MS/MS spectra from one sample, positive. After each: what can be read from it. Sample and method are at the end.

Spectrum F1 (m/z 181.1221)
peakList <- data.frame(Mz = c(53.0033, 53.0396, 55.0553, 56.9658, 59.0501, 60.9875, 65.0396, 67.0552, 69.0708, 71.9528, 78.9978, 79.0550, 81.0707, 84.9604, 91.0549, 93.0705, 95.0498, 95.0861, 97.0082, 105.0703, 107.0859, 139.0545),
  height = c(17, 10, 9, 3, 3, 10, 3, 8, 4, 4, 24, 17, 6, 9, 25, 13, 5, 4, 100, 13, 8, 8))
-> Ion C11H17O2+, likely [M+H]+ of C11H16O2; structure open. Some main peaks are unassigned, so the spectrum may be mixed. Eluted at 6.6 min.

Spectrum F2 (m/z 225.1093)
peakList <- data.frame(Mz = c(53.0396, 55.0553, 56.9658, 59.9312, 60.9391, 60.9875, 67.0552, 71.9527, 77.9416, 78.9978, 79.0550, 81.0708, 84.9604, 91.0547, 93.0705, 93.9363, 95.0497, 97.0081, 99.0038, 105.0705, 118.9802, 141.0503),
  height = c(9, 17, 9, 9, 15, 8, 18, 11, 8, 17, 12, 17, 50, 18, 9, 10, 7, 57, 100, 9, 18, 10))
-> Tentative composition C10H18NaO4+. This ion alone may not settle the call. Eluted at 6.5 min.

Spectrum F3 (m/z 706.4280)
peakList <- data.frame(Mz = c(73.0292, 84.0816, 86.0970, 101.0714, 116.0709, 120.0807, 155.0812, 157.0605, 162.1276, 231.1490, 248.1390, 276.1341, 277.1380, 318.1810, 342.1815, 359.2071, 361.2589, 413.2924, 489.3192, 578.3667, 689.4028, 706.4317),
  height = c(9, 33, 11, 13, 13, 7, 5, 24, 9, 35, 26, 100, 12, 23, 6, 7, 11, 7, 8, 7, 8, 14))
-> Small ions: 116.0709 C5H10NO2+, 101.0714 C4H9N2O+, 86.0970 C5H12N+, 84.0816 C5H10N+, 73.0292 C3H5O2+. No confident formula. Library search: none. Eluted at 6.2 min.

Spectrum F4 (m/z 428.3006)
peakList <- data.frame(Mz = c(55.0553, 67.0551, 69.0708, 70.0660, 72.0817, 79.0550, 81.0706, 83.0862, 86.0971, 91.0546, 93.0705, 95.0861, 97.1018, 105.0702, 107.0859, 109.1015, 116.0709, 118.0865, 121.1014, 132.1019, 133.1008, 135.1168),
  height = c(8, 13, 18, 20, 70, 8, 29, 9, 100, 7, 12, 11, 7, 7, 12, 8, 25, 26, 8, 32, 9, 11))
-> Tentative composition C23H42NO6+. Eluted at 6.5 min.
Assigned peaks: 135.1168 C10H15+ | 132.1019 C6H14NO2+ | 121.1014 C9H13+ | 118.0865 C5H12NO2+ | 116.0709 C5H10NO2+ | 109.1015 C8H13+ | 107.0859 C8H11+ | 105.0702 C8H9+ | 97.1018 C7H13+ | 95.0861 C7H11+ | 93.0705 C7H9+ | 91.0546 C7H7+ | 86.0971 C5H12N+ | 83.0862 C6H11+ | 81.0706 C6H9+ | 79.0550 C6H7+ | 72.0817 C4H10N+ | 70.0660 C4H8N+ | 69.0708 C5H9+ | 67.0551 C5H7+ | 55.0553 C4H7+

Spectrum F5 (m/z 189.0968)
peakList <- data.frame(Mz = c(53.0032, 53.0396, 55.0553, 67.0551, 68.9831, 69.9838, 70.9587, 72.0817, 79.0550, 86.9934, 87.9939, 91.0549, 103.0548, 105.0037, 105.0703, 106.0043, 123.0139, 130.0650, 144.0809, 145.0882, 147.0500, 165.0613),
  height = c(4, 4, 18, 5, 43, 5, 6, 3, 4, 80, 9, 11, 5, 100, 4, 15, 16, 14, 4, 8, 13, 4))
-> Neutral losses: C3H6 to 147.0500. Small ions: 67.0551 C5H7+. No confident formula. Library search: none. Eluted at 6.1 min.

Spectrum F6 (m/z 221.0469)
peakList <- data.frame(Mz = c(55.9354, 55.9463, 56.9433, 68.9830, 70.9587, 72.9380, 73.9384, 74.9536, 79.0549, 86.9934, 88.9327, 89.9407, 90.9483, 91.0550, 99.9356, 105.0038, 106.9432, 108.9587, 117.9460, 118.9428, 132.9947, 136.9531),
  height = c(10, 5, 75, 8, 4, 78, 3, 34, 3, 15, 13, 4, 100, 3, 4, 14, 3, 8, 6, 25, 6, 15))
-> Reads as inorganic or metal-containing ion. Eluted at 6.5 min.

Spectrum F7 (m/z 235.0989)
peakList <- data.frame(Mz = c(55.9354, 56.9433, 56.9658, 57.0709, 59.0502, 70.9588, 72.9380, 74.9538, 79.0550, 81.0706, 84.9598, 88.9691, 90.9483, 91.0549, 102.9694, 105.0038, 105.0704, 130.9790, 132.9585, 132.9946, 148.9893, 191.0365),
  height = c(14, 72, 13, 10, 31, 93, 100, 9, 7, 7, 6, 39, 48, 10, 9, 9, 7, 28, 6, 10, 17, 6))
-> Probably not a sample metabolite as such: iron adduct ion, FeC9H23O3+. Eluted at 6.4 min.

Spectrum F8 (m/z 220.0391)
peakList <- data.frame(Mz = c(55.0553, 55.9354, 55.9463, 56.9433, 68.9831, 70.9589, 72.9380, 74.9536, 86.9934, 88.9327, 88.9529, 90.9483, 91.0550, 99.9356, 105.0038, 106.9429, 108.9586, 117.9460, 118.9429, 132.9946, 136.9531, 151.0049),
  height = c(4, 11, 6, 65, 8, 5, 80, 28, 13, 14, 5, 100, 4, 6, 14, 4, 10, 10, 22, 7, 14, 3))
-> Reads as inorganic or metal-containing ion. Eluted at 6.5 min.

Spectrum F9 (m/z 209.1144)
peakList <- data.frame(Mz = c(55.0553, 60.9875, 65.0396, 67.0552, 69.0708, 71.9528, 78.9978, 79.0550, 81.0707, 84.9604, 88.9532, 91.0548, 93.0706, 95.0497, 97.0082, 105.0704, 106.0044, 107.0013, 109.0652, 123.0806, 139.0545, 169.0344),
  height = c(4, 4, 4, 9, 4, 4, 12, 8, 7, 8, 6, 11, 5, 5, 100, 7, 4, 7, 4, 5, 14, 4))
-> Tentative composition C10H18NaO3+. This spectrum alone may not be enough to confirm it. Some main peaks are unassigned, so the spectrum may be mixed. Eluted at 6.4 min.

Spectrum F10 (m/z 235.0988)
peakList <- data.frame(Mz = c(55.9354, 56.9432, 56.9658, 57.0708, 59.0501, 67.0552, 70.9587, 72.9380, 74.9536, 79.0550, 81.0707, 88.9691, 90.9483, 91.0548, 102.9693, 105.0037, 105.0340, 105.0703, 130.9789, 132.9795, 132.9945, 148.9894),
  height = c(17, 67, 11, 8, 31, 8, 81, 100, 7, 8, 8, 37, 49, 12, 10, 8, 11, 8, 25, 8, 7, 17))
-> Probably not a sample metabolite as such: iron adduct ion, FeC9H23O3+. Eluted at 6.6 min.

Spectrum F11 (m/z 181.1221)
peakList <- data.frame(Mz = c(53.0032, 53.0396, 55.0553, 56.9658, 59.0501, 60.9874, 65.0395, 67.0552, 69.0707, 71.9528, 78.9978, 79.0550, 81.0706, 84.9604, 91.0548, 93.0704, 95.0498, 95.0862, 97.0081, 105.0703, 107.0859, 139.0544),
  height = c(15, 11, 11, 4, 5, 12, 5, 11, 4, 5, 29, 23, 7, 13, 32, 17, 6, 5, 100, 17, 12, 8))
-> Ion C11H17O2+, likely [M+H]+ of C11H16O2; structure open. Some main peaks are unassigned, so the spectrum may be mixed. Eluted at 6.1 min.

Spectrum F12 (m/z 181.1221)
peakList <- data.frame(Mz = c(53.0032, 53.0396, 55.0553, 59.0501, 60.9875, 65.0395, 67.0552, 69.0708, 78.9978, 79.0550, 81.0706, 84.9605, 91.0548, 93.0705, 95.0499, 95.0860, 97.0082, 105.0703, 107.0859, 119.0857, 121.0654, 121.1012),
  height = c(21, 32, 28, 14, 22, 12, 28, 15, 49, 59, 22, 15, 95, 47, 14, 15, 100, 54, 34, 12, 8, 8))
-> Ion C11H17O2+, likely [M+H]+ of C11H16O2; structure open. Eluted at 6.4 min.
Assigned peaks: 121.1012 C9H13+ | 121.0654 C8H9O+ | 119.0857 C9H11+ | 107.0859 C8H11+ | 105.0703 C8H9+ | 95.0860 C7H11+ | 95.0499 C6H7O+ | 93.0705 C7H9+ | 91.0548 C7H7+ | 81.0706 C6H9+ | 79.0550 C6H7+ | 69.0708 C5H9+ | 67.0552 C5H7+ | 65.0395 C5H5+ | 59.0501 C3H7O+ | 55.0553 C4H7+ | 53.0396 C4H5+ | 53.0032 C3HO+
Possible structures for C11H16O2 [M+H]+ (probability): Dihydroactinidiolide, CC1(C)CCCC2(C)OC(=O)C=C12 0.11 | 6,6,8-trimethyl-2-oxabicyclo[3.3.1]non-7-en-3-one, CC1=CC(C)(C)C2CC(=O)OC1C2 0.03 | 5-methyl-6-[(1E,3E)-penta-1,3-dienyl]oxan-2-one, CC=CC=CC1OC(=O)CCC1C 0.03 | not listed 0.83

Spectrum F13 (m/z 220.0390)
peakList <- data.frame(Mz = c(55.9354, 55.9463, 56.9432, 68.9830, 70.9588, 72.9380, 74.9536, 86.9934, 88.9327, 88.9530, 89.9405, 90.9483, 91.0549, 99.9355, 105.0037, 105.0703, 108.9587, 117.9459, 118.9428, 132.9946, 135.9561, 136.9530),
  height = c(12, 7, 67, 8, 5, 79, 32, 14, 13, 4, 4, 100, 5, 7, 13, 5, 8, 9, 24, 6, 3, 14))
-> Reads as inorganic or metal-containing ion. Eluted at 6.0 min.

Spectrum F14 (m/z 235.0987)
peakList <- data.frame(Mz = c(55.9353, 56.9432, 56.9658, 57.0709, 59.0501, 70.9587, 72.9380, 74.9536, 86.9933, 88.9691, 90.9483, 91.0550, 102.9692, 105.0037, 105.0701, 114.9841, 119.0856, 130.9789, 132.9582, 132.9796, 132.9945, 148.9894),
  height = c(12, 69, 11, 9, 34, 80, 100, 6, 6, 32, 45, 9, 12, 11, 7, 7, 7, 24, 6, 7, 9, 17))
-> Probably not a sample metabolite as such: iron adduct ion, FeC9H23O3+. Eluted at 6.1 min.

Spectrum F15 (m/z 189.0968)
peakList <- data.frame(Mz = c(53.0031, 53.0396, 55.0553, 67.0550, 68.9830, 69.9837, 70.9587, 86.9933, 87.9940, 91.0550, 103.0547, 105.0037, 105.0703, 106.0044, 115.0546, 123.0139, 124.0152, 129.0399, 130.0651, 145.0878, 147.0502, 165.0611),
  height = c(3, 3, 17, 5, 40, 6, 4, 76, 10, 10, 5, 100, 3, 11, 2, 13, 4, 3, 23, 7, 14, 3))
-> Neutral losses: C3H6 to 147.0502. No confident formula. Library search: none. Eluted at 6.3 min.

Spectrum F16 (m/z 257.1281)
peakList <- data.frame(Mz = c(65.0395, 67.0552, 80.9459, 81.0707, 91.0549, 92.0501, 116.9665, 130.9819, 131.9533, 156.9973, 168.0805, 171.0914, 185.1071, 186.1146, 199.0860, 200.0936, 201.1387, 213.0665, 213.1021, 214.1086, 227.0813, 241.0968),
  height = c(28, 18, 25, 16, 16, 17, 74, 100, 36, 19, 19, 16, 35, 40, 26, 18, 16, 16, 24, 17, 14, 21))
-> Small ions: 92.0501 C6H6N+, 91.0549 C7H7+, 81.0707 C6H9+. No confident formula. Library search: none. Eluted at 6.3 min.

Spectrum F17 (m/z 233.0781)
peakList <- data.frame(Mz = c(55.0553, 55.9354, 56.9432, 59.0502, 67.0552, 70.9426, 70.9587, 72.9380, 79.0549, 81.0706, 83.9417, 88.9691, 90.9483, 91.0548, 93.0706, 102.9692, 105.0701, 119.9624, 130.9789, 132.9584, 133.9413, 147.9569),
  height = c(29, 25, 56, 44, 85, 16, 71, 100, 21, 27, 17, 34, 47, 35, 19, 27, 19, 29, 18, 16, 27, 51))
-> Small ions: 105.0701 C8H9+, 93.0706 C7H9+, 91.0548 C7H7+, 81.0706 C6H9+, 79.0549 C6H7+, 67.0552 C5H7+. No confident formula. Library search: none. Eluted at 6.1 min.

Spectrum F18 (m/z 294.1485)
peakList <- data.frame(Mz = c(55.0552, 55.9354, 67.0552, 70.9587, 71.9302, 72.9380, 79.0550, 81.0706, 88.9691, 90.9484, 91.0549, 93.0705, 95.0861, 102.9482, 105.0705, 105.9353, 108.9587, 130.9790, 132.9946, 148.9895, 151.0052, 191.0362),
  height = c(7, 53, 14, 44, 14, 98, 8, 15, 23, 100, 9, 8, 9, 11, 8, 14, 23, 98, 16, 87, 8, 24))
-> Probably not a sample metabolite as such: iron adduct ion, FeC13H29NONa+. Eluted at 6.5 min.

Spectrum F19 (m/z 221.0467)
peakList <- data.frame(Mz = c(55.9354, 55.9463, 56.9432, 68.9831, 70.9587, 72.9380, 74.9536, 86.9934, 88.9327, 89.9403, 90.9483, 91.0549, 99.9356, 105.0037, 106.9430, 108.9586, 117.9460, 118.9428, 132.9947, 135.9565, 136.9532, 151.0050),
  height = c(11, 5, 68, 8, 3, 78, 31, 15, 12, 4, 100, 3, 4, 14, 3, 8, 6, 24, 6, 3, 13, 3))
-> Reads as inorganic or metal-containing ion. Eluted at 6.3 min.

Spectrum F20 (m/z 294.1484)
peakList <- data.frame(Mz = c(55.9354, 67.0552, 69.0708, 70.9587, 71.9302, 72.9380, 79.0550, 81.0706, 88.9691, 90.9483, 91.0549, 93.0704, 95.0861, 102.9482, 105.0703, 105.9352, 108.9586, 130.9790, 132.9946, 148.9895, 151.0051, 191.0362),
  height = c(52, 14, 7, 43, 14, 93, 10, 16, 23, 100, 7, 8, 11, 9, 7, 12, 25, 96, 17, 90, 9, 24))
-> Probably not a sample metabolite as such: iron adduct ion, FeC13H29NONa+. Eluted at 6.3 min.

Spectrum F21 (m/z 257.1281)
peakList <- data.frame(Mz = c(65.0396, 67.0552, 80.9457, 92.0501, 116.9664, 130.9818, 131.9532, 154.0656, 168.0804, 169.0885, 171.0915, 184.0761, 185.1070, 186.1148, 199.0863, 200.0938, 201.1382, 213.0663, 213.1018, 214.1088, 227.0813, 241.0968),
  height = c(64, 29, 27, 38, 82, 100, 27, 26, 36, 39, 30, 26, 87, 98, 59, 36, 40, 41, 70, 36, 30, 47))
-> Tentative composition C15H17N2O2+. This spectrum alone may not be enough to confirm it. Eluted at 6.5 min.

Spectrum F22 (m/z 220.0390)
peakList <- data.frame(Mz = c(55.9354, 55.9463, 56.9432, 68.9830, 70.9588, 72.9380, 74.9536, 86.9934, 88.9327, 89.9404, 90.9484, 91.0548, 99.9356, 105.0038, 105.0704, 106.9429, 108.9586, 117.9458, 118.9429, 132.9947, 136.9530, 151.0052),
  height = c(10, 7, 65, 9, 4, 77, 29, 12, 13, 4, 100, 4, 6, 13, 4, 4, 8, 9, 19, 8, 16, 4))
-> Reads as inorganic or metal-containing ion. Eluted at 6.4 min.

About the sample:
Species: Desmonostoc muscorum
Acquired on: Q Exactive Focus
Study design: Solid-phase extraction fractions of increasing polarity (n-hexane, ethyl acetate, methanol) from the cyanobacterium Desmonostoc muscorum LEGE 12446 were analysed by LC-MS/MS for natural products.
Preparation in this study: SPE fractionation with n-hexane, ethyl acetate and methanol; analysed on a Q Exactive Focus.
This injection: method: Q Exactive Focus; material: cyanobacterial biomass extract; strain: LEGE 12446
Dataset: Desmonostoc muscorum LEGE 12446
Accession: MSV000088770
